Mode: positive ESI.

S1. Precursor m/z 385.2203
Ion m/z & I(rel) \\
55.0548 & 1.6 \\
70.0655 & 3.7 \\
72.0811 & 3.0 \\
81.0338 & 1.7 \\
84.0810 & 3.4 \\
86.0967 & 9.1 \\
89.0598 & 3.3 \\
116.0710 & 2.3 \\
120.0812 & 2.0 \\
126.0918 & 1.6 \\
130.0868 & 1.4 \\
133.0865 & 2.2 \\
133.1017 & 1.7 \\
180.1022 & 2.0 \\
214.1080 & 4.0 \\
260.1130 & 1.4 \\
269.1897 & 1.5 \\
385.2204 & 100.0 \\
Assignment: Low-mass fragments fit 133.0865 C6H13O3+, 120.0812 C8H10N+, 116.0710 C5H10NO2+, 89.0598 C4H9O2+, 86.0967 C5H12N+, 84.0810 C5H10N+, 72.0811 C4H10N+, 70.0655 C4H8N+. Often a marker: 133.0865 (polyethylene glycol unit), 120.0812 (phenylalanine immonium), 89.0598 (polyethylene glycol unit); isomers are possible. Elutes at 2.9 min.

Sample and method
Mass spectrometer: maXis II
Run details: run type: standard
Project: Foodomics - Workshop Dataset
